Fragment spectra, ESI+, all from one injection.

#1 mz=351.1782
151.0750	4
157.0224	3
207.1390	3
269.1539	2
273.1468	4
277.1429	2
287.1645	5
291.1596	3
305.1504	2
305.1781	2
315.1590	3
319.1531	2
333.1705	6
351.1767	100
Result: Best ion formula, uncertain: C17H28NaO6+. A better scan would help confirm this. It comes off at 6.7 min.

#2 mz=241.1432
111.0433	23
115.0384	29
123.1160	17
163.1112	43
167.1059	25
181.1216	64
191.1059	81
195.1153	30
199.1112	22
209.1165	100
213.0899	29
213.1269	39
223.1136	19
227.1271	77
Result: Likely formula C13H20O4 ([M+H]+, ion C13H21O4+). It comes off at 6.2 min.
Annotated peaks: m/z 111.0433 C6H7O2+ | m/z 115.0384 C5H7O3+ | m/z 123.1160 C9H15+ | m/z 163.1112 C11H15O+ loss of C2H6O3 | m/z 167.1059 C10H15O2+ loss of C3H6O2 | m/z 181.1216 C11H17O2+ loss of C2H4O2 | m/z 191.1059 C12H15O2+ loss of CH6O2 | m/z 209.1165 C12H17O3+ loss of CH4O | m/z 227.1271 C12H19O4+ loss of CH2

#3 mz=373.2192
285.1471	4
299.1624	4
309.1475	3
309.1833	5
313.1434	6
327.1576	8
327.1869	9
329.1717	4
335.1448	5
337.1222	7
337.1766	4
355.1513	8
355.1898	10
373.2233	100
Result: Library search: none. No formula scored well. It comes off at 6.6 min.

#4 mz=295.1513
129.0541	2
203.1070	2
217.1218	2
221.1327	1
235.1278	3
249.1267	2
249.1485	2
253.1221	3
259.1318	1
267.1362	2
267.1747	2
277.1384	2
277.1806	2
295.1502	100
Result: Best ion formula, uncertain: C12H19N6O3+. This spectrum alone may not be enough to confirm it. It comes off at 6.7 min.

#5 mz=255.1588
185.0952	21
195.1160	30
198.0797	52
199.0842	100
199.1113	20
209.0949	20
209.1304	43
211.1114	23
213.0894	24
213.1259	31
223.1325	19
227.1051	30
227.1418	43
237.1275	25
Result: Best ion formula, uncertain: C14H23O4+. This spectrum alone may not be enough to confirm it. It comes off at 6.9 min.

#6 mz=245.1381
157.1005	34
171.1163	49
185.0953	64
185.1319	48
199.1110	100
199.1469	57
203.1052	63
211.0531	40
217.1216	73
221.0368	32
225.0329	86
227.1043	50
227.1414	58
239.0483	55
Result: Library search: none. No formula scored well. It comes off at 6.3 min.

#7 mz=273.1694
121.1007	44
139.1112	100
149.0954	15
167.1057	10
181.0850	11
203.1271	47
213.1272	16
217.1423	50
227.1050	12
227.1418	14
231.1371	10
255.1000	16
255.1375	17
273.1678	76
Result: Likely formula C14H24O5 ([M+H]+, ion C14H25O5+). It comes off at 6.4 min.
Candidates for C14H24O5 [M+H]+, with the chance of each: 10-[(E)-4-hydroxybut-2-enoxy]-10-oxodecanoic acid, O=C(O)CCCCCCCCC(=O)OCC=CCO, p=0.10 | none of these, p=0.90
Annotated peaks: m/z 121.1007 C9H13+ | m/z 139.1112 C9H15O+ | m/z 149.0954 C10H13O+ | m/z 167.1057 C10H15O2+ | m/z 203.1271 C10H19O4+ loss of C4H6O | m/z 217.1423 C11H21O4+ loss of C3H4O | m/z 273.1678 C14H25O5+ (precursor)

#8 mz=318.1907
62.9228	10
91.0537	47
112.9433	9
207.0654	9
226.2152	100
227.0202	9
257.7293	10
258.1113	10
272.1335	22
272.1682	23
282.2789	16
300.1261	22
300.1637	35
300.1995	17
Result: Best ion formula, uncertain: C15H28NO6+. Another ion of the same compound would help confirm this. It comes off at 6.6 min.

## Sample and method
Source given for the study: environmental samples
Acquired on: LTQ Orbitrap Elite
Study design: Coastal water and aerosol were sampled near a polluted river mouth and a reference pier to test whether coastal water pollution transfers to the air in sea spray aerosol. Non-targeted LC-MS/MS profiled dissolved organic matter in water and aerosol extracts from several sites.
Latitude and longitude as deposited: 32.58 N, 117.13 W
Setting: surf zone
Material: seawater or river water
Method: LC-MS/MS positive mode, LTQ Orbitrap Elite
Site: Imperial Beach
Extract: PPL solid-phase extraction
Study: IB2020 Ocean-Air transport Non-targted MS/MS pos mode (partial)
